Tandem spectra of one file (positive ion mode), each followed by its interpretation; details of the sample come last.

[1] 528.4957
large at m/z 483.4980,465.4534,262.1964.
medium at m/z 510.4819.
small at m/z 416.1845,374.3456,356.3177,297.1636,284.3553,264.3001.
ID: Tentative composition C32H66NO4+. It comes off at 43.7 min.

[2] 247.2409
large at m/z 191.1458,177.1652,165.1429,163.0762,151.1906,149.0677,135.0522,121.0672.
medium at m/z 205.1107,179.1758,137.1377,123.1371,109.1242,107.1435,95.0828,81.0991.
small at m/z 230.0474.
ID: Composition C18H31+; not identified further. A better scan would help confirm this. Some main peaks are unassigned, so the spectrum may be mixed. It comes off at 42.6 min.

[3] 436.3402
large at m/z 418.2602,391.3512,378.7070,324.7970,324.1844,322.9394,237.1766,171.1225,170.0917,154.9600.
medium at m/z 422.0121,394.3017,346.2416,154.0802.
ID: Tentative composition C26H46NO4+. A better scan would help confirm this. Some main peaks are unassigned, so the spectrum may be mixed. It comes off at 44.8 min.

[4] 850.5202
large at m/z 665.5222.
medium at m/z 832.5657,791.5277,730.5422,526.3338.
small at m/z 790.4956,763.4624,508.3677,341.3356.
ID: Tentative composition C46H77NO11P+. It comes off at 43.5 min.

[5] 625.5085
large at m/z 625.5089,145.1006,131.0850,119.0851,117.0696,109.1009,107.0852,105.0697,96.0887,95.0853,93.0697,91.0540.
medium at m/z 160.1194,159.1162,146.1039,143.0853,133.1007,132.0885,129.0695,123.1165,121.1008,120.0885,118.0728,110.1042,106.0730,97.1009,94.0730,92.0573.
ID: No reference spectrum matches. No formula scored well. Fragments with one fitting formula: 159.1162 C12H15+, 145.1006 C11H13+, 143.0853 C11H11+, 133.1007 C10H13+, 131.0850 C10H11+, 129.0695 C10H9+, 123.1165 C9H15+, 121.1008 C9H13+, 119.0851 C9H11+, 117.0696 C9H9+, 109.1009 C8H13+, 107.0852 C8H11+, 105.0697 C8H9+, 97.1009 C7H13+, 95.0853 C7H11+, 93.0697 C7H9+, 91.0540 C7H7+. Possible markers: 91.0540 (benzyl or tropylium). It comes off at 42.9 min.

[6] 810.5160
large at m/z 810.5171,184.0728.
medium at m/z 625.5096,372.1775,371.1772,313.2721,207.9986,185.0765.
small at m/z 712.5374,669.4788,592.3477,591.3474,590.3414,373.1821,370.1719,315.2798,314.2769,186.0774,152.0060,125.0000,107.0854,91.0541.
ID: Likely the lipid PS 38:6 (C44H74NO10P, [M+H]+). What was isolated is the M+2 isotope of that ion. It comes off at 43.9 min.

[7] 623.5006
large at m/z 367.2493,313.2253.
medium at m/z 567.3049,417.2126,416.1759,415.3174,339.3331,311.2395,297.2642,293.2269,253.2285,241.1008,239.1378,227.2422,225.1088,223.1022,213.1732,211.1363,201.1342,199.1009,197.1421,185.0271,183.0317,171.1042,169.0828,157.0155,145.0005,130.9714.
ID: Composition C41H67O4+; not identified further. A better scan would help confirm this. Some main peaks are unassigned, so the spectrum may be mixed. It comes off at 42.7 min.

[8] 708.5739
large at m/z 546.5189,528.4757 [C35H62NO2+],262.1721 [C20H22+•].
medium at m/z 530.5352.
small at m/z 547.4510,529.4332,516.5084,264.2582.
ID: Tentatively the lipid HexCer 36:2;O2 (C42H79NO8, [M+H-H2O]+). A better scan would help confirm this. It comes off at 43.5 min.

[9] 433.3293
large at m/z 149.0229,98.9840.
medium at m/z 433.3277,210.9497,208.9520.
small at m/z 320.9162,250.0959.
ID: Tentative composition C27H45O4+. Some main peaks are unassigned, so the spectrum may be mixed. It comes off at 42.5 min.

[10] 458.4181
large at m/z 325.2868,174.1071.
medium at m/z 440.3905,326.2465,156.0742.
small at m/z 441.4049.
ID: Composition C27H56NO4+; not identified further. A better scan would help confirm this. Some main peaks are unassigned, so the spectrum may be mixed. It comes off at 41.8 min.

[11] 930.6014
large at m/z 339.2884 [C21H39O3+],286.9895,95.0854 [C7H11+].
medium at m/z 625.5192 [C41H69O4+],287.9925,265.2517 [C18H33O+],203.1789 [C15H23+],135.1164 [C10H15+],133.1009 [C10H13+],131.0852 [C10H11+],123.1166 [C9H15+],121.1008 [C9H13+],119.0852 [C9H11+],117.0695 [C9H9+],109.1009 [C8H13+],107.0853 [C8H11+],105.0697 [C8H9+],97.1010 [C7H13+],93.0697 [C7H9+],91.0541 [C7H7+].
small at m/z 485.2038,305.0006,163.1477,155.0097,149.1319 [C11H17+],147.1162 [C11H15+],145.1004,111.1164.
ID: Tentatively the lipid PI 40:5 (C49H85O13P, [M+NH4]+). It comes off at 45.1 min.

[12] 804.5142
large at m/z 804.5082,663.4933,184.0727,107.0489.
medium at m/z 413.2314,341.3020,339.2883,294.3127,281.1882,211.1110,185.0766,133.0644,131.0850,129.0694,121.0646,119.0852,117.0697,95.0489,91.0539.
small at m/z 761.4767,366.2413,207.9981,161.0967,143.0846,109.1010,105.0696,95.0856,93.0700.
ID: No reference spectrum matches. No formula scored well. Fragments with one fitting formula: 131.0850 C10H11+, 129.0694 C10H9+, 121.0646 C8H9O+, 119.0852 C9H11+, 117.0697 C9H9+, 107.0489 C7H7O+, 91.0539 C7H7+. It comes off at 41.6 min.

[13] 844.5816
large at m/z 661.4772 [C36H70O8P+],184.0727 [C5H15NO4P+].
medium at m/z 785.4684,408.2768,185.0763,146.9820.
small at m/z 598.0629,552.9374,546.0099,487.0072,355.3866,349.2142,312.0207,286.1191 [C13H21NO4P+],224.9476,106.8657.
ID: Tentative composition C49H83NO8P+. It comes off at 43.7 min.

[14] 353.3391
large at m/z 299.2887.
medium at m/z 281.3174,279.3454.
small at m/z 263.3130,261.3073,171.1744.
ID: Tentative composition C23H45O2+. A better scan would help confirm this. Some main peaks are unassigned, so the spectrum may be mixed. It comes off at 44.5 min.

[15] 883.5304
large at m/z 623.5314.
medium at m/z 698.4537,641.6238,367.2594 [C18H40O5P+],313.2403.
small at m/z 865.6644,311.2471,293.2242.
ID: Likely the lipid PI 38:6 (C47H79O13P, [M+H]+). A better scan would help confirm this. It comes off at 42.9 min.

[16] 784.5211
large at m/z 741.5419,728.5862,725.6775,724.6151,686.4579 [C47H60NO3+ loss of CH10N2O3],661.4713 [C45H61N2O2+],660.5729,643.5161 [C43H67N2O2+],566.4017,487.7662,485.5905,437.2968,424.2516 [C29H32N2O+•],220.0816 [C8H14NO6+],184.1091.
medium at m/z 768.1820,687.6017,664.5532,546.2499,518.2042,436.3107.
ID: Tentative composition C48H70N3O6+. Another ion of the same compound would help confirm this. It comes off at 43.8 min.

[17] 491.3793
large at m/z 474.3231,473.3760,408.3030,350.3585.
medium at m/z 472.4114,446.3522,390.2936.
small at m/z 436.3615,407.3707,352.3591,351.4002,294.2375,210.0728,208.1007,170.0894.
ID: Tentative composition C29H51N2O4+. A better scan would help confirm this. It comes off at 41.7 min.

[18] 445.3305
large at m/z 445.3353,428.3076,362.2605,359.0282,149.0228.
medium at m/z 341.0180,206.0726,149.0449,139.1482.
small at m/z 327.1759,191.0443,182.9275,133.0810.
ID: Likely siloxane background ion. A better scan would help confirm this. It comes off at 42.5 min.

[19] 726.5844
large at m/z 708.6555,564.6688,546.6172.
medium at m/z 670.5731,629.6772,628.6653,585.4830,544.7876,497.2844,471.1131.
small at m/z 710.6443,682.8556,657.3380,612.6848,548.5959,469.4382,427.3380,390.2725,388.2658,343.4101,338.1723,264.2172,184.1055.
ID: Composition C42H80NO8+; not identified further. A better scan would help confirm this. Some main peaks are unassigned, so the spectrum may be mixed. It comes off at 43.6 min.

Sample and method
Species: Mus musculus
Mass spectrometer: LTQ Orbitrap Velos
Study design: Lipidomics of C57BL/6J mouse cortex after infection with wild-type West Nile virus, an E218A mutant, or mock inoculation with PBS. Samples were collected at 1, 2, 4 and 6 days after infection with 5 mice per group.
Extract: MPLEx chloroform/methanol, lipid phase
Treatment: West Nile virus E218A mutant
Material: brain cortex
Method: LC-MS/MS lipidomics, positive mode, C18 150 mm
Strain: C57BL/6J
Time: 1 days
Title: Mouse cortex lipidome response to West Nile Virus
